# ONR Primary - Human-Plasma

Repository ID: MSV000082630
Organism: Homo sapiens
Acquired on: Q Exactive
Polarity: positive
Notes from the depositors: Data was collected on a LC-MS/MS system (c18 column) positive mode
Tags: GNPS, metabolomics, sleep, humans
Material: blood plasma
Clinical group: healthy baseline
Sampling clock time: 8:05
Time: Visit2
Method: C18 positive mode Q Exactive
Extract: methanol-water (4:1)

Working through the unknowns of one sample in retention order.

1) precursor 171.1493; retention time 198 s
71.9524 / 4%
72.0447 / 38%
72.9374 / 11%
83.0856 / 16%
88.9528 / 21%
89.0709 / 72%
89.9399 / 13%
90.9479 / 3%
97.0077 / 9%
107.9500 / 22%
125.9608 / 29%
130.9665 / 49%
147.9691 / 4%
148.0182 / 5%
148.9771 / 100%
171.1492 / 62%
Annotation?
Tentative composition C9H19N2O+. Much of the strong signal is not assigned to this ion.

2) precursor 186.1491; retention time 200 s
56.0499 / 29% (C3H6N+)
84.9599 / 16%
88.0217 / 28%
94.9265 / 6%
101.8823 / 7%
102.9707 / 7%
109.1012 / 29% (C8H13+ loss of C2H7NO2)
112.0454 / 6%
125.1560 / 6%
137.0960 / 12% (C9H13O+ loss of CH7NO)
154.1226 / 91% (C9H16NO+ loss of CH4O)
162.0280 / 7%
175.0318 / 9%
186.1488 / 100% (precursor)
What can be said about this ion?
Tentative composition C10H20NO2+. The call may need more than this one scan. Confidence 0.80.
Structure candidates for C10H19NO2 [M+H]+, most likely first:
methyl 2-[1-(aminomethyl)cyclohexyl]acetate, COC(=O)CC1(CN)CCCCC1 0.36
other 0.64

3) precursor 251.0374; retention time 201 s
65.0388 / 4%
80.9481 / 5%
109.0283 / 24% (C6H5O2+)
111.0443 / 7% (C6H7O2+)
121.0401 / 6%
128.0335 / 3%
130.8624 / 4%
149.0367 / 4%
156.9956 / 100% (C6H5O3S+ (piece *S(=O)(=O)c1ccc(O)cc1))
217.0742 / 5%
221.2212 / 4%
251.0372 / 52% (precursor)
What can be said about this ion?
Likely Bisphenol S, O=S(=O)(c1ccc(O)cc1)c1ccc(O)cc1 (C12H10O4S, [M+H]+). Confidence 0.77.
Structure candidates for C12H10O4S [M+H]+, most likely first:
Bisphenol S, O=S(=O)(c1ccc(O)cc1)c1ccc(O)cc1 0.77
other 0.23

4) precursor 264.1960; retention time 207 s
151.0762 / 3% (C9H11O2+)
246.1854 / 44% (C16H24NO+ loss of H2O)
246.8770 / 2%
247.1894 / 6%
264.1958 / 100% (precursor)
Best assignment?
Ion C16H26NO2+, likely [M+H]+ of C16H25NO2; structure open. Confidence 0.73.
Structure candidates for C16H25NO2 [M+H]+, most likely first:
Fawcettimine, CC1CC2CC(=O)C3CCCN4CCCC23C4(O)C1 0.25
Lycodoline, CC1CC2CC(=O)C3CCCN4CCCC2(O)C34C1 0.10
CC1CCC2(O)N3CCCC4C(=O)CC1C42CCC3 0.07
other 0.58

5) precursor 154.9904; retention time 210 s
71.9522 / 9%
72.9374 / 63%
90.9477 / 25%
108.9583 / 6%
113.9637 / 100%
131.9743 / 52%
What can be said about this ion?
Reads as inorganic or metal-containing ion. Confidence 0.80.

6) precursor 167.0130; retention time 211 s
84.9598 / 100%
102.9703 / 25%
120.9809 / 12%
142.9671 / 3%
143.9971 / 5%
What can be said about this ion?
Reads as inorganic or metal-containing ion. Confidence 0.80.

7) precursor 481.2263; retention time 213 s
105.0371 / 35% (C4H9OS+)
135.0804 / 100% (C9H11O+)
173.0964 / 6% (C12H13O+)
191.1067 / 9% (C12H15O2+)
209.1171 / 58% (C12H17O3+)
481.2264 / 23% (precursor)
Best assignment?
Tentative composition C25H37O7S+. Confidence 0.57.
Structure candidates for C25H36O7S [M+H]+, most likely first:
CSCC(O)COCC(O)COc1ccc(C(C)(C)c2ccc(OCC(O)CO)cc2)cc1 (in silico) 0.14
other 0.86

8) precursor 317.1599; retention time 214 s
69.0338 / 48% (C4H5O+)
83.0494 / 11% (C5H7O+)
83.0858 / 8% (C6H11+)
85.0288 / 7% (C4H5O2+)
97.1012 / 33% (C7H13+)
111.0441 / 14% (C6H7O2+)
125.0961 / 42% (C8H13O+)
189.1117 / 15% (C9H17O4+)
198.9171 / 7%
226.9345 / 7%
243.1223 / 6% (C12H19O5+ loss of C3H6O2)
287.1377 / 10%
299.1388 / 100%
Annotation?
Tentative composition C15H25O7+. This ion alone may not settle the call. Confidence 0.88.

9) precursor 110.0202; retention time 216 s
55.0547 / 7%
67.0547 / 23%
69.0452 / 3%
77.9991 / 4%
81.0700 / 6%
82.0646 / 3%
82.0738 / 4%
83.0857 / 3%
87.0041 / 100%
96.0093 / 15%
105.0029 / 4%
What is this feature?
Probably not a sample metabolite as such: magnesium adduct ion, MgC2H4N3O+. This scan alone may not settle the call. Confidence 0.90.

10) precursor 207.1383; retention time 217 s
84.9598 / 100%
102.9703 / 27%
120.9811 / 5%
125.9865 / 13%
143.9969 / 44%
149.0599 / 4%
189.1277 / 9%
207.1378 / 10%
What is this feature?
Tentative composition C13H19O2+. This ion alone may not settle the call. Much of the strong signal is not assigned to this ion.

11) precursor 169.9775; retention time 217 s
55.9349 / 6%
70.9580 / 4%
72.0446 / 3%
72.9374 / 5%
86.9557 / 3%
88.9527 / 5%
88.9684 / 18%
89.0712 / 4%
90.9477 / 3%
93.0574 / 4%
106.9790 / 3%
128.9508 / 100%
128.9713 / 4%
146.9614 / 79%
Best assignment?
Reads as inorganic or metal-containing ion. Confidence 0.80.

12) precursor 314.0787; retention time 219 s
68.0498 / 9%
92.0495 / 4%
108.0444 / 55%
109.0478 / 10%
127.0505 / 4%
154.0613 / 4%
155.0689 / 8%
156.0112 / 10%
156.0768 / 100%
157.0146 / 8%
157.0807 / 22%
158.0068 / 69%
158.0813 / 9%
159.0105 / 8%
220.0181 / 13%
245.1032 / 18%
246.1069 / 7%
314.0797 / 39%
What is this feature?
Fragments with one fitting formula: 156.0768 C6H10N3O2+, 108.0444 C6H6NO+, 68.0498 C4H6N+.

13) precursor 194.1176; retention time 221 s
58.0656 / 20% (C3H8N+)
71.9522 / 16%
107.0489 / 4% (C7H7O+ loss of C4H9NO)
111.9686 / 4%
112.9784 / 4%
130.9890 / 8%
135.0441 / 64% (C8H7O2+ loss of C3H9N)
136.0477 / 3%
194.1176 / 100% (precursor)
Annotation?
Ion C11H16NO2+, likely [M]+ of C11H16NO2; structure open. Confidence 0.81.
Structure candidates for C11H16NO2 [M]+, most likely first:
(4-carboxyphenyl)methyl-trimethylazanium, C[N+](C)(C)Cc1ccc(C(=O)O)cc1 0.48
(3-carboxyphenyl)methyl-trimethylazanium, C[N+](C)(C)Cc1cccc(C(=O)O)c1 0.03
other 0.49

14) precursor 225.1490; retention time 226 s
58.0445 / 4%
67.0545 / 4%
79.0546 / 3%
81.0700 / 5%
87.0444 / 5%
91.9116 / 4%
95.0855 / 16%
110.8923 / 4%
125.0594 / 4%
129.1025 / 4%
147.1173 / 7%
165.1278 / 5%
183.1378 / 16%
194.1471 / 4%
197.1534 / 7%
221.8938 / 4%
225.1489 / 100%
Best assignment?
Losses from the precursor: CO to 197.1534, C2H2O to 183.1378, C2H4O2 to 165.1278. Formula candidates: C13H21O3+, score 0.63. Assuming C13H21O3+: peaks explained: 197.1534 C12H21O2+, 183.1378 C11H19O2+, 165.1278 C11H17O+, 147.1173 C11H15+, 125.0594 C7H9O2+, 95.0855 C7H11+, 87.0444 C4H7O2+, 81.0700 C6H9+, 79.0546 C6H7+, 67.0545 C5H7+.

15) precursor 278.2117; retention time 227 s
80.9479 / 19%
104.8667 / 3%
197.1400 / 3%
260.2003 / 32% (C17H26NO+ loss of H2O)
269.2524 / 4%
278.2112 / 100% (precursor)
Identity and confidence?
Ion C17H28NO2+, likely [M+H]+ of C17H27NO2; structure open. Confidence 0.70.
Structure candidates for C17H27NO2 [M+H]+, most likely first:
CC1CC(O)C23CC4CN(C)CCC4C2C(=O)CC3C1 0.09
CC1CC2CC(=O)C3CCCN4CCCCC23C4(O)C1 0.04
other 0.87
